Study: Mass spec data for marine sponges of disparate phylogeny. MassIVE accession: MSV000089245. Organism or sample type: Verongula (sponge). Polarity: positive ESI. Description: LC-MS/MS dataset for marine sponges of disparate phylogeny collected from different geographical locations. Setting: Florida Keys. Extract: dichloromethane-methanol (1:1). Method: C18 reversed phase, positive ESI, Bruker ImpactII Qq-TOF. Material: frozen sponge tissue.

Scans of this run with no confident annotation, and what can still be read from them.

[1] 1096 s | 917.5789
#1 184.074:36
#2 503.249:35
#3 551.267:1000 [C33H35N4O4+]
#4 552.272:705 [C30H38N3O7+]
#5 553.276:169
#6 565.247:53 [C33H33N4O5+]
#7 579.262:166 [C34H35N4O5+]
#8 580.267:81
#9 606.250:49 [C37H36NO7+]
#10 607.257:115 [C35H35N4O6+]
#11 608.261:45
#12 625.225:30
#13 639.283:334 [C36H39N4O7+]
#14 640.287:108
#15 643.233:44
#16 830.574:70
#17 831.575:31
#18 917.581:890 [C56H77N4O7+ precursor]
Result: Tentative composition C56H77N4O7+. (p = 0.68).
Structure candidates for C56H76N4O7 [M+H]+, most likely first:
C=Cc1c(C)c2cc3nc(c4c5nc(cc6[nH]c(cc1[nH]2)c(C)c6CC)C(C)=C5C(=O)OC4(OC)C(=O)OC)C(CCC(=O)OCC=C(C)CCCC(C)CCCC(C)CCCC(C)C)C3C: 0.08
C=Cc1c2[nH]c(c1C)C=C1N=C(C(=C(O)C(=O)OC)C3=NC(=CC4=NC(=C2)C(C)=C4CC)C(C)=C3C(=O)OC)C(CCC(=O)OCC=C(C)CCCC(C)CCCC(C)CCCC(C)C)C1C: 0.06
not listed: 0.86

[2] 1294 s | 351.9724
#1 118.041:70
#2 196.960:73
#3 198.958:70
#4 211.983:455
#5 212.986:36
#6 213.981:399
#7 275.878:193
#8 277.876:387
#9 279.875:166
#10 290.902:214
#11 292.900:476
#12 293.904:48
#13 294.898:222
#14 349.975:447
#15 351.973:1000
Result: Reads as inorganic or metal-containing ion. (p = 0.80)

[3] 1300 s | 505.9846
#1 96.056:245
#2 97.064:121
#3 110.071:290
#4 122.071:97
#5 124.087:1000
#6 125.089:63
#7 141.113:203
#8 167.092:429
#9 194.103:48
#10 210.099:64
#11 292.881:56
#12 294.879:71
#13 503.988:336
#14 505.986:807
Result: Small ions: 141.113 C6H13N4+, 124.087 C6H10N3+, 122.071 C6H8N3+, 110.071 C5H8N3+, 96.056 C4H6N3+.

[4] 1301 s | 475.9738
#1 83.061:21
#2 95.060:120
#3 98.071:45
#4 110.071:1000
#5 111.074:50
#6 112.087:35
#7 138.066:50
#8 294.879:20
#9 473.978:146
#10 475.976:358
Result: Small ions: 138.066 C6H8N3O+, 110.071 C5H8N3+, 95.060 C5H7N2+.

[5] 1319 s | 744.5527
#1 184.073:1000 [C5H15NO4P+]
#2 185.076:53
#3 744.554:187 [C41H79NO8P+ precursor]
Result: Tentative composition C41H79NO8P+.

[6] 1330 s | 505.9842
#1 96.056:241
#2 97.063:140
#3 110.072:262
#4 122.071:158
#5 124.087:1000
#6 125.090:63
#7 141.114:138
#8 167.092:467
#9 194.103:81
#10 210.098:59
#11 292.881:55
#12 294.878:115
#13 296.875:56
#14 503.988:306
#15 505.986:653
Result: Small ions: 141.114 C6H13N4+, 124.087 C6H10N3+, 122.071 C6H8N3+, 110.072 C5H8N3+, 96.056 C4H6N3+.

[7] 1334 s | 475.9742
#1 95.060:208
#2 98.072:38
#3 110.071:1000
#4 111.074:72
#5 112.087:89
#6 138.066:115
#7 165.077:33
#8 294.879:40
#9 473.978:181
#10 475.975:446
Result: Small ions: 112.087 C5H10N3+, 110.071 C5H8N3+, 95.060 C5H7N2+.

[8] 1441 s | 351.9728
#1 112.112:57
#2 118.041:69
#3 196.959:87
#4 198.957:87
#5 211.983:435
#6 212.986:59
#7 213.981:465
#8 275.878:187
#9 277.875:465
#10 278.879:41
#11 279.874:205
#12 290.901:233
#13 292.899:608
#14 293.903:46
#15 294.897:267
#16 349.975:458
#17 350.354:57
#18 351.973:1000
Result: Reads as inorganic or metal-containing ion. (p = 0.80)

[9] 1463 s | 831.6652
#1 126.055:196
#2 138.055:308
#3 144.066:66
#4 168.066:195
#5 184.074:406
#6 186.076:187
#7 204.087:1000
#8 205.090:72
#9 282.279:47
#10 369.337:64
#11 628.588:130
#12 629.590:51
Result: Neutral losses: C8H13NO5 to 628.588. Small ions: 144.066 C6H10NO3+, 138.055 C7H8NO2+, 126.055 C6H8NO2+.

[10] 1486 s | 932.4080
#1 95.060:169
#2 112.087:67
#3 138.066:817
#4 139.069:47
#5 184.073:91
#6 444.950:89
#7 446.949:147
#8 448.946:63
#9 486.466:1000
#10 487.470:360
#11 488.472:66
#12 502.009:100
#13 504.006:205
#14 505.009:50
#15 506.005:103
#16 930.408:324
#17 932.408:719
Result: Small ions: 138.066 C6H8N3O+, 112.087 C5H10N3+, 95.060 C5H7N2+.
